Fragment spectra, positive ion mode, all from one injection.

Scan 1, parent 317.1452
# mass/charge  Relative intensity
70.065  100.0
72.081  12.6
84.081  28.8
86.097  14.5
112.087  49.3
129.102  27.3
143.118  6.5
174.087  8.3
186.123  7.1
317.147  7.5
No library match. Tentative formulas, best first: C12H21N4O6+ (score 0.57, explains 91%). Top candidate: [M+H]+ of C12H20N4O6. Under C12H21N4O6+: main product ions: 186.123 C8H16N3O2+, 174.087 C6H12N3O3+, 143.118 C7H15N2O+, 129.102 C6H13N2O+, 112.087 C5H10N3+, 86.097 C5H12N+, 84.081 C5H10N+, 72.081 C4H10N+, 70.065 C4H8N+. tR 0.4 min.

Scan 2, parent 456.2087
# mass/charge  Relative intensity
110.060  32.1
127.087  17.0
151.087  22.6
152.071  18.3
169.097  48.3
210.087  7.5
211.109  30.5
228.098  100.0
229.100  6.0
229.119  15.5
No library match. Tentative formulas, best first: C19H30N5O8+ (score 0.23, explains 89%). Fragments with one fitting formula: 169.097 C8H13N2O2+, 152.071 C8H10NO2+, 151.087 C8H11N2O+, 127.087 C6H11N2O+, 110.060 C6H8NO+. tR 0.4 min.

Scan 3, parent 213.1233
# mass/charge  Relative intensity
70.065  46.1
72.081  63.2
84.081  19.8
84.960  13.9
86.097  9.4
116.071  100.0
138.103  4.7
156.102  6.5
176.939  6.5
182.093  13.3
Likely formula C10H16N2O3 ([M+H]+, ion C10H17N2O3+). Likely class: Carboxylic acids and derivatives. This scan alone may not settle the call. tR 0.4 min.
Annotated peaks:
70.065 C4H8N+ loss of C6H9NO3
72.081 C4H10N+ loss of C6H7NO3
84.081 C5H10N+ loss of C5H7NO3
86.097 C5H12N+ loss of C5H5NO3
116.071 C5H10NO2+ loss of C5H7NO
156.102 C8H14NO2+ loss of C2H3NO

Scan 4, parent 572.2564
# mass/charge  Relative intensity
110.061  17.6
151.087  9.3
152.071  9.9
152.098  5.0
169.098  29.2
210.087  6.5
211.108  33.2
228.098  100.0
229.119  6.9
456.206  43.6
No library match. Tentative formulas, best first: C24H38N5O11+ (score 0.10, explains 77%). Fragments with one fitting formula: 169.098 C8H13N2O2+, 152.071 C8H10NO2+, 151.087 C8H11N2O+, 110.061 C6H8NO+. tR 0.5 min.

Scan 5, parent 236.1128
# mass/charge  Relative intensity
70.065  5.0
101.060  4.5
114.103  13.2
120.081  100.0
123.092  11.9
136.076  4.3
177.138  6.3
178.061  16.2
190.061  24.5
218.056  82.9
Tentative composition C9H18NO6+. This scan alone may not settle the call. tR 0.6 min.

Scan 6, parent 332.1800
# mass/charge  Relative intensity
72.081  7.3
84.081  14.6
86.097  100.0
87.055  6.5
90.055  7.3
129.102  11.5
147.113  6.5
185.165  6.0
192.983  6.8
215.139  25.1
Likely formula C14H25N3O6 ([M+H]+, ion C14H26N3O6+). This scan alone may not settle the call. tR 0.6 min.
Annotated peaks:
72.081 C4H10N+
84.081 C5H10N+
86.097 C5H12N+
87.055 C3H7N2O+
90.055 C3H8NO2+
129.102 C6H13N2O+
147.113 C6H15N2O2+ loss of C8H11NO4
185.165 C10H21N2O+ loss of C4H5NO5
215.139 C10H19N2O3+ loss of C4H7NO3

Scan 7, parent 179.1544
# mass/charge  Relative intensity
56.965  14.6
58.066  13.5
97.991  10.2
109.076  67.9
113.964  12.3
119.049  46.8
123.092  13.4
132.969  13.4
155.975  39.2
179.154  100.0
Composition C11H19N2+; not identified further. tR 1.2 min.

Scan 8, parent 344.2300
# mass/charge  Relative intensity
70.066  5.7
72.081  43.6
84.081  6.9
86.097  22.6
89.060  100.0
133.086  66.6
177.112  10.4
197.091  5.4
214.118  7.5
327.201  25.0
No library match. No formula scored well. Fragments with one fitting formula: 133.086 C6H13O3+, 89.060 C4H9O2+, 86.097 C5H12N+, 84.081 C5H10N+, 72.081 C4H10N+, 70.066 C4H8N+. Possible markers: 133.086 (polyethylene glycol unit), 89.060 (polyethylene glycol unit), 86.097 (leucine or isoleucine immonium). tR 2.2 min.

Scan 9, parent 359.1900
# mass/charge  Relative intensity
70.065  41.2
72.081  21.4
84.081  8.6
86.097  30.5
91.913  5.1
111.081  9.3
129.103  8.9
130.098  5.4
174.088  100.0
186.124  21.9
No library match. No formula scored well. Fragments with one fitting formula: 174.088 C6H12N3O3+, 130.098 C5H12N3O+, 129.103 C6H13N2O+, 111.081 C7H11O+, 86.097 C5H12N+, 84.081 C5H10N+, 72.081 C4H10N+, 70.065 C4H8N+. Possible markers: 86.097 (leucine or isoleucine immonium), 70.065 (proline immonium). tR 2.2 min.

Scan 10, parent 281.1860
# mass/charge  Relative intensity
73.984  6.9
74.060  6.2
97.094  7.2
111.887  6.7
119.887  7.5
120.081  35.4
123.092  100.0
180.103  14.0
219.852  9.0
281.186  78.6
Tentative composition C15H25N2O3+. This ion alone may not settle the call. tR 2.5 min.
Annotated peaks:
74.060 C3H8NO+
120.081 C8H10N+ loss of C7H15NO3
123.092 C7H11N2+ loss of C8H14O3
180.103 C10H14NO2+ loss of C5H11NO
281.186 C15H25N2O3+ (precursor)

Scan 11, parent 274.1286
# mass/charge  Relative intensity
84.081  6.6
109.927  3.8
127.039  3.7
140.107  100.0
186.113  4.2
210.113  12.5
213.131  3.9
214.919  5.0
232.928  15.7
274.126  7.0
Composition C12H20NO6+; not identified further. This scan alone may not settle the call. tR 2.8 min.
Annotated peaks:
84.081 C5H10N+ loss of C7H10O6
140.107 C8H14NO+ loss of C4H6O5
186.113 C9H16NO3+ loss of C3H4O3
210.113 C11H16NO3+ loss of CH2O2 + H2O
274.126 C12H20NO6+ (precursor)

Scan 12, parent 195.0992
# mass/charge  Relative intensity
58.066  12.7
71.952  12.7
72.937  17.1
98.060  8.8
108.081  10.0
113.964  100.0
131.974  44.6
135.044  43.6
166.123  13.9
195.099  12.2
Tentative composition C9H16NaO3+. Possibly formed in the source. Some main peaks are unassigned, so the spectrum may be mixed. tR 2.8 min.

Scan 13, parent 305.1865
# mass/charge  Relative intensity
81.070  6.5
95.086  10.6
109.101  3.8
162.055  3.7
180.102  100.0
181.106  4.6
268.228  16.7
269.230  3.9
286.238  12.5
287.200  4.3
Tentative composition C17H25N2O3+. This scan alone may not settle the call. tR 3.1 min.
Annotated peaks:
81.070 C6H9+
95.086 C7H11+
180.102 C10H14NO2+ loss of C7H11NO

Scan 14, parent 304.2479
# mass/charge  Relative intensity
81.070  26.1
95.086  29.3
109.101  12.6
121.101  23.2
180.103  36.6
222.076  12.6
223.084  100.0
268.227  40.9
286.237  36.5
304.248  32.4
Tentative composition C16H34NO4+. tR 3.1 min.
Annotated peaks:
81.070 C6H9+
95.086 C7H11+
109.101 C8H13+ loss of C8H21NO4
121.101 C9H13+ loss of C7H21NO4
268.227 C16H30NO2+ loss of 2 H2O
286.237 C16H32NO3+ loss of H2O
304.248 C16H34NO4+ (precursor)

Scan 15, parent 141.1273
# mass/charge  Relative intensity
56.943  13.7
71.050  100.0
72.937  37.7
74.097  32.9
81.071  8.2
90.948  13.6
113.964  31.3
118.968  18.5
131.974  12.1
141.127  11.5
Likely formula C9H16O ([M+H]+, ion C9H17O+). tR 3.4 min.

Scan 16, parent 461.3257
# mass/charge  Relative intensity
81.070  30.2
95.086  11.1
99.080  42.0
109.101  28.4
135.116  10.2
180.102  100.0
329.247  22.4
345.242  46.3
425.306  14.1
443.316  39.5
Composition C28H45O5+; not identified further. Likely class: Steroids and steroid derivatives. tR 3.5 min.
Annotated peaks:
81.070 C6H9+
95.086 C7H11+
99.080 C6H11O+
109.101 C8H13+
135.116 C10H15+
329.247 C22H33O2+ loss of C6H12O3
345.242 C22H33O3+ loss of C6H12O2
425.306 C28H41O3+ loss of 2 H2O
443.316 C28H43O4+ loss of H2O

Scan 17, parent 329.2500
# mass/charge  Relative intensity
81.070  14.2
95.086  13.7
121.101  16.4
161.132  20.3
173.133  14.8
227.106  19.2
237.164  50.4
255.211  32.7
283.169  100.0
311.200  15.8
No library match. No formula scored well. Fragments with one fitting formula: 121.101 C9H13+, 95.086 C7H11+, 81.070 C6H9+. tR 4.4 min.

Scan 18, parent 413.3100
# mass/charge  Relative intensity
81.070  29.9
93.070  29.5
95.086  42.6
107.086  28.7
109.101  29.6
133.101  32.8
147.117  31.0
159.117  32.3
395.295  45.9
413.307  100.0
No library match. No formula scored well. Fragments with one fitting formula: 159.117 C12H15+, 147.117 C11H15+, 133.101 C10H13+, 109.101 C8H13+, 107.086 C8H11+, 95.086 C7H11+, 93.070 C7H9+, 81.070 C6H9+. tR 4.6 min.

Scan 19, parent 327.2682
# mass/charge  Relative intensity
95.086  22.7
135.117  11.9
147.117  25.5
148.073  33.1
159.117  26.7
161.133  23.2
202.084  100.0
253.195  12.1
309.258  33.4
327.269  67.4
Composition C23H35O+; not identified further. Likely class: Steroids and steroid derivatives. tR 4.7 min.
Candidates, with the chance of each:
CC(=O)C(C)C1CCC2C3CC=C4CC(O)CCC4(C)C3CCC12C as [M+H-H2O]+ 8%
C#CC(C)C1CCC2C3CC=C4CC(O)CCC4(C)C3CCC12C as [M+H]+ 7%
none of these 85%
Annotated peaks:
95.086 C7H11+
135.117 C10H15+ loss of C13H20O
147.117 C11H15+ loss of C12H20O
159.117 C12H15+ loss of C11H20O
161.133 C12H17+ loss of C11H18O
253.195 C19H25+ loss of C4H10O
309.258 C23H33+ loss of H2O
327.269 C23H35O+ (precursor)

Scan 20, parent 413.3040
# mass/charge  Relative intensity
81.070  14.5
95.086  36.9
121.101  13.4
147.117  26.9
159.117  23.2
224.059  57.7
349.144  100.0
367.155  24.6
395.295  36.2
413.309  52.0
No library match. No formula scored well. Mass differences fit H2O to 395.295. Fragments with one fitting formula: 159.117 C12H15+, 147.117 C11H15+, 121.101 C9H13+, 95.086 C7H11+, 81.070 C6H9+. tR 5.2 min.

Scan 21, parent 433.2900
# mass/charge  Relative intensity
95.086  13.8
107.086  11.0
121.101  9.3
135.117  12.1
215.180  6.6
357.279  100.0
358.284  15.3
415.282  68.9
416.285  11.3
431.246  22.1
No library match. No formula scored well. Fragments with one fitting formula: 135.117 C10H15+, 121.101 C9H13+, 107.086 C8H11+, 95.086 C7H11+. tR 5.8 min.

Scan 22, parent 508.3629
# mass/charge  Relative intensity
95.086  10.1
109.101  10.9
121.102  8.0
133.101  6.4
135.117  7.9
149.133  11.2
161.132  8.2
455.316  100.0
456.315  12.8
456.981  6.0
Tentative composition C29H50NO6+. tR 6.0 min.
Annotated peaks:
95.086 C7H11+
109.101 C8H13+
121.102 C9H13+
133.101 C10H13+
135.117 C10H15+
149.133 C11H17+
161.132 C12H17+
455.316 C29H43O4+ loss of 2 H2O + NH3

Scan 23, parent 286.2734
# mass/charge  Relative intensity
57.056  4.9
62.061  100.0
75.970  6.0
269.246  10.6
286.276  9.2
[M+H]+ of C17H35NO2; a weak lead is Pentadecanoyl Ethanolamide, CCCCCCCCCCCCCCC(=O)NCCO or something close to it. Likely class: Organonitrogen compounds. tR 6.8 min.
Candidates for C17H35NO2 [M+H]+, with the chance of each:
Pentadecanoyl Ethanolamide, CCCCCCCCCCCCCCC(=O)NCCO 67%
none of these 33%
Annotated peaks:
62.061 C2H8NO+
286.276 C17H36NO2+ (precursor)

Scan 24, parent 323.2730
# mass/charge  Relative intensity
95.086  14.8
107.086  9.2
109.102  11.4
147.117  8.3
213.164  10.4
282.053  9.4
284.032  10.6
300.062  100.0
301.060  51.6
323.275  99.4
Composition C24H35+; not identified further. This scan alone may not settle the call. Some main peaks are unassigned, so the spectrum may be mixed. tR 6.8 min.

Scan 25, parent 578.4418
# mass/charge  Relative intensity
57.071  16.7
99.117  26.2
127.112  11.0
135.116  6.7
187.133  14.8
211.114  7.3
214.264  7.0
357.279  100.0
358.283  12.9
Likely formula C34H56O6 ([M+NH4]+, ion C34H60NO6+). tR 8.1 min.
Annotated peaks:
57.071 C4H9+
99.117 C7H15+
127.112 C8H15O+
135.116 C10H15+
187.133 C10H19O3+
357.279 C24H37O2+

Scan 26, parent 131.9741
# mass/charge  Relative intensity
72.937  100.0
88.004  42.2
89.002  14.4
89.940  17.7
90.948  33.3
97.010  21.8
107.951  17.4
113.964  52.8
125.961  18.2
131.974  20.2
Likely iron adduct ion: FeC2H6NO2+. tR 12.1 min.

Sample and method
Source: Rattus norvegicus
Instrument: Q Exactive
Preparation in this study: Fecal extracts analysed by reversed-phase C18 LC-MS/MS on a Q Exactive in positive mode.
Treatment: control diet
Material: feces
Setting: chronic disruption of rhythms
Data set: ONR Primary - Rat - fecal
